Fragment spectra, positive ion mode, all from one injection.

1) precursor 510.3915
x=104.107 y=100 C5H14NO+;
x=125.000 y=3;
x=184.073 y=16 C5H15NO4P+;
x=510.391 y=38 precursor
Assignment: Likely the lipid LPC O-18:0 (C26H56NO6P, [M+H]+). Estimated probability 0.75. RT 1526 s.

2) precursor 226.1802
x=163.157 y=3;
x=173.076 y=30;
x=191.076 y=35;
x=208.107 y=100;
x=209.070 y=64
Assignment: Ion formula probably C13H24NO2+. Some main peaks are unassigned, so the spectrum may be mixed. RT 1472 s.

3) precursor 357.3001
x=95.085 y=13 C7H11+;
x=97.065 y=4 C6H9O+;
x=97.101 y=9 C7H13+;
x=106.888 y=4;
x=107.086 y=6 C8H11+;
x=109.101 y=12 C8H13+;
x=111.117 y=7 C8H15+;
x=115.039 y=92 C5H7O3+;
x=121.101 y=24 C9H13+;
x=123.117 y=7 C9H15+;
x=125.096 y=6 C8H13O+;
x=133.049 y=5 C5H9O4+;
x=135.117 y=23 C10H15+;
x=149.132 y=11 C11H17+;
x=227.926 y=9;
x=237.790 y=4;
x=247.241 y=34 C18H31+;
x=265.252 y=25 C18H33O+ loss of C3H8O3;
x=267.967 y=31;
x=287.008 y=20;
x=294.262 y=4;
x=296.294 y=27;
x=316.857 y=100;
x=326.853 y=16;
x=329.279 y=5;
x=336.184 y=4;
x=339.289 y=20 C21H39O3+ loss of H2O
Assignment: C21H41O4+; most likely C21H40O4 as [M+H]+. No structure assigned. Estimated probability 0.94. RT 1398 s.

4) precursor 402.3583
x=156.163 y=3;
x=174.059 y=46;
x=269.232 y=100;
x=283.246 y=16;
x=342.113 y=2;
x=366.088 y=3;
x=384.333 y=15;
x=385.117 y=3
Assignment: The ion is C23H48NO4+. A better scan would help confirm this. Some main peaks are unassigned, so the spectrum may be mixed. RT 1502 s.

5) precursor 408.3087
x=94.026 y=11 C3H5NNaO+;
x=136.074 y=9 C6H11NNaO+;
x=164.105 y=14 C8H15NNaO+;
x=178.120 y=17 C9H17NNaO+;
x=192.135 y=10 C10H19NNaO+;
x=201.798 y=6;
x=206.152 y=13 C11H21NNaO+;
x=217.015 y=7;
x=221.174 y=17 C11H25O4+;
x=226.096 y=5;
x=228.245 y=6;
x=241.217 y=6 C15H29O2+;
x=241.942 y=6;
x=248.161 y=19;
x=249.164 y=7;
x=250.178 y=100 C13H25NNaO2+;
x=265.859 y=7;
x=266.173 y=44 C13H25NNaO3+;
x=267.175 y=10;
x=268.177 y=10;
x=315.258 y=5;
x=348.348 y=8;
x=408.313 y=13 precursor
Assignment: Ion formula probably C22H43NNaO4+. A better scan would help confirm this. Estimated probability 0.73. RT 1470 s.

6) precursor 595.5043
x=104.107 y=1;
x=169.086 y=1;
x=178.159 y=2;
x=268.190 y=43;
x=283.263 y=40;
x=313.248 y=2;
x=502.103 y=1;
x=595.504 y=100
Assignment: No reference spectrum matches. Tentative formulas, best first: C35H67N2O5+ (score 0.84, explains 96%). If C35H67N2O5+: assigned ions: 283.263 C18H35O2+, 268.190 C15H26NO3+, 178.159 C12H20N+. RT 1393 s.

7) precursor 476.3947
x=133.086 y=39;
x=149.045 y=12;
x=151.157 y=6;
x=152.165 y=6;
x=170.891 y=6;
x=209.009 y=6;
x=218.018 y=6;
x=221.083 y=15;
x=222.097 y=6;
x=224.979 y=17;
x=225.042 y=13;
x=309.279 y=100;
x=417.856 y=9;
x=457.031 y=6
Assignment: Ion formula probably C26H54NO6+. Some main peaks are unassigned, so the spectrum may be mixed. RT 1505 s.

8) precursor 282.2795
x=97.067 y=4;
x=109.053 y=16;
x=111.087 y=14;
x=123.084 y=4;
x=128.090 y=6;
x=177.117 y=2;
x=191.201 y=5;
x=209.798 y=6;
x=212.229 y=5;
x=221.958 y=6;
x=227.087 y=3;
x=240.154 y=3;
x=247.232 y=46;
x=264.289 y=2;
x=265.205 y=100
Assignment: Ion formula probably C18H36NO+. A better scan would help confirm this. Some main peaks are unassigned, so the spectrum may be mixed. RT 1446 s.

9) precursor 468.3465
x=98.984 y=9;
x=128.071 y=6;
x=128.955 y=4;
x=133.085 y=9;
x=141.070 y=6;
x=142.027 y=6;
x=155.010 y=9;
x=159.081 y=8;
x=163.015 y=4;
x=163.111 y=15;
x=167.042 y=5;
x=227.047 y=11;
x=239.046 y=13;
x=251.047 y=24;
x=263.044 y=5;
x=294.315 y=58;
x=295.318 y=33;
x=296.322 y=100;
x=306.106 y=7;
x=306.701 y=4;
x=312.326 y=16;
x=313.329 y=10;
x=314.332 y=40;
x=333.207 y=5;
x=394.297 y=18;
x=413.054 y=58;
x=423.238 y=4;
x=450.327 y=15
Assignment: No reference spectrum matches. No formula scored well. Fragments with one fitting formula: 163.111 C11H15O+, 141.070 C11H9+, 128.071 C6H10NO2+. RT 1524 s.

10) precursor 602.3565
x=165.969 y=28;
x=219.195 y=6 C12H27O3+;
x=241.145 y=4;
x=311.323 y=2;
x=312.335 y=3;
x=384.177 y=100 C20H27NNaO5+
Assignment: [M+Na]+ of C34H49N3O5, probably Cn1c(=O)n(Cc2cc(C(C)(C)C)c(O)c(C(C)(C)C)c2)c(=O)n(Cc2cc(C(C)(C)C)c(O)c(C(C)(C)C)c2)c1=O. A better scan would help confirm this. Estimated probability 0.73. RT 1434 s.
Structure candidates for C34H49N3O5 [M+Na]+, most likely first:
  Cn1c(=O)n(Cc2cc(C(C)(C)C)c(O)c(C(C)(C)C)c2)c(=O)n(Cc2cc(C(C)(C)C)c(O)c(C(C)(C)C)c2)c1=O, p=0.73
  none of these, p=0.27

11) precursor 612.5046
x=97.101 y=7 C7H13+;
x=111.117 y=6 C8H15+;
x=117.091 y=9 C6H13O2+;
x=131.070 y=2;
x=133.086 y=100;
x=149.045 y=6 C5H9O5+;
x=177.112 y=24;
x=221.084 y=6;
x=221.137 y=2;
x=223.081 y=2;
x=239.094 y=3;
x=281.049 y=3;
x=283.263 y=22 C18H35O2+;
x=285.010 y=4;
x=285.206 y=19 C16H29O4+;
x=287.006 y=5;
x=299.062 y=3;
x=355.069 y=10;
x=356.069 y=6;
x=357.067 y=13;
x=402.983 y=2;
x=417.036 y=2
Assignment: [M+NH4]+ of C32H66O9; a weak lead is CCCCCCCCCCCCCCCCOCCOCCOCCOCCOCCOCCOCCOCCO or something close to it. Estimated probability 0.51. RT 1547 s.
Structure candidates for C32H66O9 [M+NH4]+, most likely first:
  CCCCCCCCCCCCCCCCOCCOCCOCCOCCOCCOCCOCCOCCO, p=0.29
  CCCCCCCCCCCCCCCCC(O)COCCOCCOCCOCCOCCOCCOCCO, p=0.03
  none of these, p=0.68

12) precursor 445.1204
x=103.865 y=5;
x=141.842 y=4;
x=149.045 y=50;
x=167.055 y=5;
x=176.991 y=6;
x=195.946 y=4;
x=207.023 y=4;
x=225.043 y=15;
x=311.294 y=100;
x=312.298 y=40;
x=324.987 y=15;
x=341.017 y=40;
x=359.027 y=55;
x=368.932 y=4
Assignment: Reads as siloxane background ion. Estimated probability 0.95. RT 1534 s.

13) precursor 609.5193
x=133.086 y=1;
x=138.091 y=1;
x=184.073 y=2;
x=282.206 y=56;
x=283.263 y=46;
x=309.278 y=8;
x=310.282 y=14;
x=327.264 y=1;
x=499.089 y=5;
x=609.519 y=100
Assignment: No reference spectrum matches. Tentative formulas, best first: C36H69N2O5+ (score 0.48, explains 79%). RT 1419 s.

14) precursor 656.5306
x=97.101 y=8 C7H13+;
x=111.117 y=6 C8H15+;
x=117.091 y=11 C6H13O2+;
x=131.070 y=4;
x=133.086 y=100;
x=177.112 y=23;
x=221.138 y=2
Assignment: [M+NH4]+ of C34H70O10; a weak lead is CCCCCCCCCCCCCCCCOCCOCCOCCOCCOCCOCCOCCOCCOCCO or something close to it. Class: Organooxygen compounds. Estimated probability 0.63. RT 1514 s.
Structure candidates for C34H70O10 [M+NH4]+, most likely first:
  CCCCCCCCCCCCCCCCOCCOCCOCCOCCOCCOCCOCCOCCOCCO, p=0.63
  none of these, p=0.37

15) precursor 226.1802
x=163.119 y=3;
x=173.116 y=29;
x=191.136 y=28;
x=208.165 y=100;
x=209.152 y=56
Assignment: The ion is C13H24NO2+. A better scan would help confirm this. Some main peaks are unassigned, so the spectrum may be mixed. RT 1553 s.

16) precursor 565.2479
x=121.101 y=1 C9H13+;
x=147.117 y=3 C11H15+;
x=159.080 y=7 C11H11O+;
x=173.080 y=1;
x=175.015 y=2 C6H8O4P+;
x=184.073 y=2;
x=193.041 y=3;
x=205.042 y=1;
x=213.163 y=4 C16H21+;
x=215.143 y=15 C15H19O+;
x=219.174 y=1;
x=223.051 y=29 C11H12O3P+;
x=231.077 y=1 C10H16O4P+;
x=239.046 y=5 C11H12O4P+;
x=241.062 y=4 C11H14O4P+;
x=241.194 y=1 C18H25+;
x=243.174 y=4 C17H23O+;
x=271.205 y=21 C19H27O+;
x=279.114 y=20 C15H20O3P+;
x=295.111 y=1 C22H15O+;
x=297.124 y=2 C15H22O4P+;
x=321.028 y=3 C11H15O7P2+;
x=335.177 y=11 C19H28O3P+;
x=377.091 y=12 C15H23O7P2+;
x=397.060 y=5 C17H19O7P2+;
x=453.122 y=18 C21H27O7P2+;
x=509.184 y=20 C25H35O7P2+ loss of C4H8;
x=565.247 y=100 precursor
Assignment: Ion formula probably C29H43O7P2+. Estimated probability 0.58. RT 1512 s.

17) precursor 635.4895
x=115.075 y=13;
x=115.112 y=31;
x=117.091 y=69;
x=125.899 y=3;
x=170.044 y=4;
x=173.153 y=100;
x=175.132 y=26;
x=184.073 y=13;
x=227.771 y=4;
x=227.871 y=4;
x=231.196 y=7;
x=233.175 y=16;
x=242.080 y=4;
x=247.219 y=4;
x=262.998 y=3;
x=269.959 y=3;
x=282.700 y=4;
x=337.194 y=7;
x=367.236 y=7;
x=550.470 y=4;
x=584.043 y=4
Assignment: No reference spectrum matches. No formula scored well. Fragments with one fitting formula: 173.153 C10H21O2+, 117.091 C6H13O2+, 115.112 C7H15O+, 115.075 C6H11O2+. RT 1547 s.

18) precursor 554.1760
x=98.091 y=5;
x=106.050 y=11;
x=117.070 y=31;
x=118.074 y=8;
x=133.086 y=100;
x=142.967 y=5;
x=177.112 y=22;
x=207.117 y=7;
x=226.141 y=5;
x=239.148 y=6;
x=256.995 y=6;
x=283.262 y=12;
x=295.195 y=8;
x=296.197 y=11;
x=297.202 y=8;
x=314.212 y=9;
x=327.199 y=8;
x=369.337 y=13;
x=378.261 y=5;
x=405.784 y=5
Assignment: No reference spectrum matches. No formula scored well. Fragments with one fitting formula: 133.086 C6H13O3+, 117.070 C9H9+, 106.050 C3H8NO3+. RT 1413 s.

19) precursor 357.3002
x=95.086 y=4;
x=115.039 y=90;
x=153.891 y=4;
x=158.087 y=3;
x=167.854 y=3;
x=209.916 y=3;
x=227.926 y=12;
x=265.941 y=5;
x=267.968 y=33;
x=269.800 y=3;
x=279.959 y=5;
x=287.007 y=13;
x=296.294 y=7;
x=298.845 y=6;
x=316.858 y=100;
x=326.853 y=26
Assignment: Ion formula probably C21H41O4+. Some main peaks are unassigned, so the spectrum may be mixed. RT 1568 s.

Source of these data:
Source: Homo sapiens
Instrument: LTQ Orbitrap Velos
Treatment: mock infection
Strain: Calu-3
Time: 0 h
Material: cultured lung cells, lipid extract
Method: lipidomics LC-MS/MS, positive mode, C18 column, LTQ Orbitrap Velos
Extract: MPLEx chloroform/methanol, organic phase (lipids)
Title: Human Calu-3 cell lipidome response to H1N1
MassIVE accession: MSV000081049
